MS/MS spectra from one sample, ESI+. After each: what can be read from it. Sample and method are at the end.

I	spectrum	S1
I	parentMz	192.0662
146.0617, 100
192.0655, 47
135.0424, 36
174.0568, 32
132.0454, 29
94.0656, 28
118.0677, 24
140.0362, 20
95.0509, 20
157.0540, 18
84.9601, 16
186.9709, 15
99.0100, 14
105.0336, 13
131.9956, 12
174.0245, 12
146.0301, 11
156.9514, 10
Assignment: Composition C10H10NO3+; not identified further. This scan alone may not settle the call. It comes off at 224 s.

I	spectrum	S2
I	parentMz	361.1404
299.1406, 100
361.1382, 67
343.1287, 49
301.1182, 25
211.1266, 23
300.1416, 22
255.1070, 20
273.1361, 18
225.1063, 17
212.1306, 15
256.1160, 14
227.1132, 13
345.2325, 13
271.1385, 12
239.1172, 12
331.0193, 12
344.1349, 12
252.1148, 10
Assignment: Ion formula probably C18H21N2O6+. It comes off at 230 s.
Annotated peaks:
  361.1382 = C18H21N2O6+ precursor
  343.1287 = C18H19N2O5+
  301.1182 = C16H17N2O4+
  299.1406 = C17H19N2O3+
  252.1148 = C17H16O2+•
  239.1172 = C12H17NO4+•
  212.1306 = C14H16N2+•

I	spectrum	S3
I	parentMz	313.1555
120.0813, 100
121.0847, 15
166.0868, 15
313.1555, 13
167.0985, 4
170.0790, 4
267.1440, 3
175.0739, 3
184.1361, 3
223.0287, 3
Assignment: Tentatively Phe-Phe, NC(Cc1ccccc1)C(=O)NC(Cc1ccccc1)C(=O)O or a related isomer (C18H20N2O3, [M+H]+). Class: Carboxylic acids and derivatives. It comes off at 196 s.
Candidates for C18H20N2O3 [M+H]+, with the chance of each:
  0.58 Phe-Phe, NC(Cc1ccccc1)C(=O)NC(Cc1ccccc1)C(=O)O
  0.04 Cc1ccc(NC(=O)NC(Cc2ccccc2)C(=O)O)cc1C
  0.38 not listed
Annotated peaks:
  313.1555 = C18H21N2O3+ precursor
  166.0868 = C9H12NO2+
  120.0813 = C8H10N+

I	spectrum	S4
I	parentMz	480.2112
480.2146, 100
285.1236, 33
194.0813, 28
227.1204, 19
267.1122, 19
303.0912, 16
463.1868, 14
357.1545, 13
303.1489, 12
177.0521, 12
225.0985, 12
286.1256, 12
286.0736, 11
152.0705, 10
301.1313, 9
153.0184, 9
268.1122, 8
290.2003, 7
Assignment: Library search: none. Formula: undetermined. Precursor loses NH3 to 463.1868. It comes off at 198 s.

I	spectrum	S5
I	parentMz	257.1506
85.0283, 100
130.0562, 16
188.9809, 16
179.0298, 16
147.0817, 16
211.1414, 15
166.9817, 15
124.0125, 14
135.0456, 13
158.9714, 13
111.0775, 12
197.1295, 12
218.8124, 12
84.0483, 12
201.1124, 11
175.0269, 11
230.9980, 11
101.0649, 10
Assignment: Ion formula probably C12H21N2O4+. It comes off at 191 s.

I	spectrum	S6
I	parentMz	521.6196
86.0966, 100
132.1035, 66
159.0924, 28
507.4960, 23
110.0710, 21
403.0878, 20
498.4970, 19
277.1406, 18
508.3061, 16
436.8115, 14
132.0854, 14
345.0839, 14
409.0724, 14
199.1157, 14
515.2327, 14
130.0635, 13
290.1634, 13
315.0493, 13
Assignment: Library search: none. Formula: undetermined. Small ions: 159.0924 C10H11N2+, 132.1035 C6H14NO2+, 110.0710 C5H8N3+, 86.0966 C5H12N+. Often a marker: 159.0924 (tryptophan immonium), 110.0710 (histidine immonium), 86.0966 (leucine or isoleucine immonium); isomers are possible. It comes off at 211 s.

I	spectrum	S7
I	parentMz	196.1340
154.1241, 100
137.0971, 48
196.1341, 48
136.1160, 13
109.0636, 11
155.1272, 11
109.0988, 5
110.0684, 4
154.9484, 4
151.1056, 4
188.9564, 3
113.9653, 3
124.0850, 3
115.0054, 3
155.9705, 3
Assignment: Composition C11H18NO2+; not identified further. This scan alone may not settle the call. It comes off at 197 s.
Annotated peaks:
  196.1341 = C11H18NO2+ precursor
  154.1241 = C9H16NO+
  137.0971 = C9H13O+

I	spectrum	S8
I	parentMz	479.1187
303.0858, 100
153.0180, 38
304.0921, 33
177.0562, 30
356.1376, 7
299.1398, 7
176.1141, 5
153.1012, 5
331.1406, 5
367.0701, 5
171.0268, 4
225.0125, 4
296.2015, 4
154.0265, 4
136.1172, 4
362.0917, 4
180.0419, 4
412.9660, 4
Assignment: Ion formula probably C22H23O12+. This scan alone may not settle the call. It comes off at 229 s.
Annotated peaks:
  303.0858 = C16H15O6+
  177.0562 = C10H9O3+
  153.0180 = C7H5O4+

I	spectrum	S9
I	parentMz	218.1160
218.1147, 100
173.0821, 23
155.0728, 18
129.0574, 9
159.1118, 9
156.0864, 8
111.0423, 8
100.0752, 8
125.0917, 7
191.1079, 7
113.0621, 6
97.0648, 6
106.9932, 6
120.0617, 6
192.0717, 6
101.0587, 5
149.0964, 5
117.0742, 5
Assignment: Composition C11H17NNaO2+; not identified further. Another ion of the same compound would help confirm this. It comes off at 195 s.

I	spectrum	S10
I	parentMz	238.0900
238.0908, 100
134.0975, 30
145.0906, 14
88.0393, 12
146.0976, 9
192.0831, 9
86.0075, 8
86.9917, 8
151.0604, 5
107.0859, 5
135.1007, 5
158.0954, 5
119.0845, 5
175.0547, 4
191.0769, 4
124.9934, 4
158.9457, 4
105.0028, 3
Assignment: Composition C12H16NO2S+; not identified further. This scan alone may not settle the call. It comes off at 223 s.

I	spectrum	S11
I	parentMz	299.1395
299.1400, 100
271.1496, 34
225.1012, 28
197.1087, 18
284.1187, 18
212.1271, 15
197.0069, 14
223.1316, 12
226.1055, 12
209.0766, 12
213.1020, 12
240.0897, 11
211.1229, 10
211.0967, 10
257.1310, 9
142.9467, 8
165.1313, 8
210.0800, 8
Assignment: Ion formula probably C17H19N2O3+. It comes off at 209 s.

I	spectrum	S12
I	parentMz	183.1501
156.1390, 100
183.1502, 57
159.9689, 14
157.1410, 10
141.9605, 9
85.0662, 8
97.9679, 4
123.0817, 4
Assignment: Ion C10H19N2O+, likely [M+H]+ of C10H18N2O; structure open. This scan alone may not settle the call. It comes off at 229 s.
Annotated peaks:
  183.1502 = C10H19N2O+ precursor
  156.1390 = C9H18NO+
  85.0662 = C5H9O+

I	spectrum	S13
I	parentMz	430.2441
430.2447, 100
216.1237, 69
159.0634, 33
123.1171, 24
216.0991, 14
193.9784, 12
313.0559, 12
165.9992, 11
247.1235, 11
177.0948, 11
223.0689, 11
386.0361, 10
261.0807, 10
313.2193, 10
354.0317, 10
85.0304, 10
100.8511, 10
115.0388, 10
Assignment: Ion formula probably C21H36NO8+. This scan alone may not settle the call. It comes off at 204 s.

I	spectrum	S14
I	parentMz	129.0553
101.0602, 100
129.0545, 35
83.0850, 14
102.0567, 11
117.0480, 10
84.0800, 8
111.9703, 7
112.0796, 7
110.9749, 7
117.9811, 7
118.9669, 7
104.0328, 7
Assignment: Ion C6H9O3+, likely [M+H]+ of C6H8O3; structure open. This scan alone may not settle the call. It comes off at 192 s.
Candidates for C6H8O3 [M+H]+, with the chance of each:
  0.32 Furaneol, CC1=C(O)C(=O)C(C)O1
  0.11 4,4-dimethyl-5-methylidenedioxolan-3-one, C=C1OOC(=O)C1(C)C
  0.57 not listed
Annotated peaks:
  129.0545 = C6H9O3+ precursor
  101.0602 = C5H9O2+

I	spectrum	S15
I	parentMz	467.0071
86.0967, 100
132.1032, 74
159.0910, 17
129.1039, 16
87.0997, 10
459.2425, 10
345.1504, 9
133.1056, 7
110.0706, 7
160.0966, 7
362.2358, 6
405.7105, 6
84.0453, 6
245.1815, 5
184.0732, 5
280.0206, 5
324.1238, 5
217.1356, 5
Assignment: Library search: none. Formula: undetermined. Small ions: 132.1032 C6H14NO2+, 86.0967 C5H12N+, 84.0453 C4H6NO+. It comes off at 200 s.

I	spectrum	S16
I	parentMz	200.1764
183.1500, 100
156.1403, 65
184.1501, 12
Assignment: Composition C10H22N3O+; not identified further. This scan alone may not settle the call. It comes off at 232 s.
Candidates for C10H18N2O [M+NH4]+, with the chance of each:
  0.09 N-(1-cyano-2-methylpropyl)-2,2-dimethylpropanamide, CC(C)C(C#N)NC(=O)C(C)(C)C
  0.09 N-(2-cyanobutan-2-yl)-2,2-dimethylpropanamide, CCC(C)(C#N)NC(=O)C(C)(C)C
  0.05 N-(1-cyanobutyl)-2,2-dimethylpropanamide, CCCC(C#N)NC(=O)C(C)(C)C
  0.04 N-(1-cyano-2-methylpropyl)-3-methylbutanamide, CC(C)CC(=O)NC(C#N)C(C)C
  0.73 not listed
Annotated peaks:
  183.1500 = C10H19N2O+

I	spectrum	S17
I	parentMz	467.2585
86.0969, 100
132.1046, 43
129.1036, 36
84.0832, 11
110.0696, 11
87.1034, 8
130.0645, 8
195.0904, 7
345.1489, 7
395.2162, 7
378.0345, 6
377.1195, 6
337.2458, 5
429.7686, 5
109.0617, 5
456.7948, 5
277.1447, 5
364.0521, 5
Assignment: Ion formula probably C25H32FN6O2+. This scan alone may not settle the call. It comes off at 199 s.
Annotated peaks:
  345.1489 = C16H18FN6O2+
  277.1447 = C17H17N4+
  129.1036 = C6H13N2O+
  86.0969 = C5H12N+

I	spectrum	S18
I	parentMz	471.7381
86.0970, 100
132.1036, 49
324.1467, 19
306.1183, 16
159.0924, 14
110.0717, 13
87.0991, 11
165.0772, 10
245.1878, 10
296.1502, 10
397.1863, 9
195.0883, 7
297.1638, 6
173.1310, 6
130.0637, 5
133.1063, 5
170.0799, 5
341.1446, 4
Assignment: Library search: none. Formula: undetermined. Small ions: 159.0924 C10H11N2+, 86.0970 C5H12N+. Often a marker: 86.0970 (leucine or isoleucine immonium); isomers are possible. It comes off at 214 s.

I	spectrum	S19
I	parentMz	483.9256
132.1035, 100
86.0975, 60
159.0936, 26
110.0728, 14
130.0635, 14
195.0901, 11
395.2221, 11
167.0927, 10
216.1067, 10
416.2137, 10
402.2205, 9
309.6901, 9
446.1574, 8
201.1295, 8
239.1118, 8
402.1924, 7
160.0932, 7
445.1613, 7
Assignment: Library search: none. Formula: undetermined. Small ions: 132.1035 C6H14NO2+, 86.0975 C5H12N+. Often a marker: 86.0975 (leucine or isoleucine immonium); isomers are possible. It comes off at 207 s.

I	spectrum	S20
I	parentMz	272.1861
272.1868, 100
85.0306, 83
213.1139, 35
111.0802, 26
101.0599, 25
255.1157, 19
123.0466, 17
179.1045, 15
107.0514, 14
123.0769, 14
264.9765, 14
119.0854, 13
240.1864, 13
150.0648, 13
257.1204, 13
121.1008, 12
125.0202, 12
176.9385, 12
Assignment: Ion formula probably C14H26NO4+. Some main peaks are unassigned, so the spectrum may be mixed. It comes off at 199 s.

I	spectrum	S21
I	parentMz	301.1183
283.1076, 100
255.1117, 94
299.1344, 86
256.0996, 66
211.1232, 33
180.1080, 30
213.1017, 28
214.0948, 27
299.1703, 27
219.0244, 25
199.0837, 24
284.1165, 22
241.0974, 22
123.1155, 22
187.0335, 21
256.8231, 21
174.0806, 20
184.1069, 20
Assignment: Ion C16H17N2O4+, likely [M+H]+ of C16H16N2O4; structure open. It comes off at 223 s.

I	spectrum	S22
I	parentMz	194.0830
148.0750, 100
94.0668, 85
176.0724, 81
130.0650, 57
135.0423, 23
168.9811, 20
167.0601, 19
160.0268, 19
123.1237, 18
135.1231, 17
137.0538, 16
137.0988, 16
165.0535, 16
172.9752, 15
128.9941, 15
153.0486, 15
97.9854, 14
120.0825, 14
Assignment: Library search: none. Formula: undetermined. Precursor loses H2O to 176.0724, C2H2O3 to 120.0825. Small ions: 130.0650 C9H8N+. Often a marker: 130.0650 (indole methylene); isomers are possible. It comes off at 207 s.

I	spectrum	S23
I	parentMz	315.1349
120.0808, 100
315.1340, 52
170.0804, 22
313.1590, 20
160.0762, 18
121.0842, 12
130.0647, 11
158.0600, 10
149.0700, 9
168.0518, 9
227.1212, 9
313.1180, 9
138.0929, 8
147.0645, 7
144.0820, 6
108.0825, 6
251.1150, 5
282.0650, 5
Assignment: Ion formula probably C17H19N2O4+. It comes off at 195 s.
Candidates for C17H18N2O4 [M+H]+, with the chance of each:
  0.06 HPOB, O=C(NO)c1ccc(CC(=O)N(CCO)c2ccccc2)cc1
  0.04 2-[(3-methoxyphenyl)carbamoylamino]-3-phenylpropanoic acid, COc1cccc(NC(=O)NC(Cc2ccccc2)C(=O)O)c1
  0.90 not listed
Annotated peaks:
  315.1340 = C17H19N2O4+ precursor
  160.0762 = C10H10NO+
  158.0600 = C10H8NO+
  144.0820 = C10H10N+
  138.0929 = C8H12NO+
  130.0647 = C9H8N+
  120.0808 = C8H10N+

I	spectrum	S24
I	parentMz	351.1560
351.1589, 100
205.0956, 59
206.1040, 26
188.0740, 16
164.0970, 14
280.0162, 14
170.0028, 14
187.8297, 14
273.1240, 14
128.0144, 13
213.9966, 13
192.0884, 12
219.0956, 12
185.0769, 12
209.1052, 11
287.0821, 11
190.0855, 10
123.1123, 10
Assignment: Ion formula probably C17H23N2O6+. This scan alone may not settle the call. It comes off at 219 s.

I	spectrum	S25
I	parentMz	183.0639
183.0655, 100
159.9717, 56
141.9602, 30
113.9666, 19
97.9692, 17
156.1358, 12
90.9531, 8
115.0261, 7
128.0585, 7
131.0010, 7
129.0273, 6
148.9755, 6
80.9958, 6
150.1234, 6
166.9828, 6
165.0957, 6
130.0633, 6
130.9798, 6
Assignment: Likely inorganic or metal-containing ion. This scan alone may not settle the call. It comes off at 196 s.

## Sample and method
Species: Homo sapiens
MS platform: maXis 4G
Preparation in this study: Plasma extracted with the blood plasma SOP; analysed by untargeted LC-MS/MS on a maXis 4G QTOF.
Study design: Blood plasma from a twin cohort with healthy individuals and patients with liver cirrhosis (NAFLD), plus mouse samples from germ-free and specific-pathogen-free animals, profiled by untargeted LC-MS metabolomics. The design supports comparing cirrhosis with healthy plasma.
Clinical group: healthy
Material: blood plasma
Title: Nobel twin study blood plasma
MassIVE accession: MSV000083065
